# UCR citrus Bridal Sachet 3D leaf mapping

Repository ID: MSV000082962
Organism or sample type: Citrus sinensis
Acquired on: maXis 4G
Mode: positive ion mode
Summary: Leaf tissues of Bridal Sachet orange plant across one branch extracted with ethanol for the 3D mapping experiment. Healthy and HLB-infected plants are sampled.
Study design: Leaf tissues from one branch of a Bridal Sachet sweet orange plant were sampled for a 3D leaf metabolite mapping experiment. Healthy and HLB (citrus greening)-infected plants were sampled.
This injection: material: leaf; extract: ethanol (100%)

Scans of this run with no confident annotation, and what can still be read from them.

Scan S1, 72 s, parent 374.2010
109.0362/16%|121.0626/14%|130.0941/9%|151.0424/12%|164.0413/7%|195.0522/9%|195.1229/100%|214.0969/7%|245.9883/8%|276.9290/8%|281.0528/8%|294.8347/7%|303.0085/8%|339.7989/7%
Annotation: Tentatively OCCOCCOCCOCCOC1OC(CO)C(O)C(O)C1O or a related isomer (C14H28O10, [M+NH4]+). A better scan would help confirm this. Estimated probability 0.63.
Structure candidates for C14H28O10 [M+NH4]+, most likely first: OCCOCCOCCOCCOC1OC(CO)C(O)C(O)C1O 0.63; other 0.37
Peaks: 195.1229: C8H19O5+

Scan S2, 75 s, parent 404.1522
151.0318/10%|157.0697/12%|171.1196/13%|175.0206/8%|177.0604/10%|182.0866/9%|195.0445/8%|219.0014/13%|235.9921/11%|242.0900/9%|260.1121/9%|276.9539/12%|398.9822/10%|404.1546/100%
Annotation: The ion is C15H27NNaO10+. This ion alone may not settle the call.

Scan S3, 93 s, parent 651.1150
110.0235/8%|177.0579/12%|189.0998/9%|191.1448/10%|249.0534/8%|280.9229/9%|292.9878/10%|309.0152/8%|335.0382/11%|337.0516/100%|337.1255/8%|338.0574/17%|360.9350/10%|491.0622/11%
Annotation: Ion formula probably C26H28NaO18+. A better scan would help confirm this. Estimated probability 0.75.
Peaks: 292.9878: C10H6NaO9+; 280.9229: C2HO16+

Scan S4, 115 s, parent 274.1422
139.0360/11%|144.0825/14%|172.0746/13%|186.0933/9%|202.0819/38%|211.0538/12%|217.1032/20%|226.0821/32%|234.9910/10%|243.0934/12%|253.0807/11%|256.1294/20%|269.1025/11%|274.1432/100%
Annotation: The ion is C16H20NO3+. A better scan would help confirm this. Some main peaks are unassigned, so the spectrum may be mixed.

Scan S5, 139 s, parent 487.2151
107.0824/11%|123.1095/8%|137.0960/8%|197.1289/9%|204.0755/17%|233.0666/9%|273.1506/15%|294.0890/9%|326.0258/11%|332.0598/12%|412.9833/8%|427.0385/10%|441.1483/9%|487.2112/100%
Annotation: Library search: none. Candidate ion formulas, none certain: C24H31N4O7+ 0.08.

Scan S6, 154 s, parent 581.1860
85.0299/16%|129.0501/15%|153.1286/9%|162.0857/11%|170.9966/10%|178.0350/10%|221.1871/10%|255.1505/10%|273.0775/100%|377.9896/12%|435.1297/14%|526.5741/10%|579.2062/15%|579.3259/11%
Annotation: The ion is C27H33O14+.

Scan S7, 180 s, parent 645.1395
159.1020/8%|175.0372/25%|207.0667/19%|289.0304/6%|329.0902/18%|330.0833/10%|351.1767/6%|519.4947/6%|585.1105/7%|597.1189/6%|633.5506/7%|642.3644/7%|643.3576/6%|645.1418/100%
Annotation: The ion is C28H30NaO16+. A better scan would help confirm this.

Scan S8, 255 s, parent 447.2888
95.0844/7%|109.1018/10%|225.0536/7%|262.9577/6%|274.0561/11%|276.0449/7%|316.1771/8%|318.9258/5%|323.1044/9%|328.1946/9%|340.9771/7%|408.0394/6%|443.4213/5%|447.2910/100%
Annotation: Ion formula probably C21H44NaO8+. This ion alone may not settle the call.
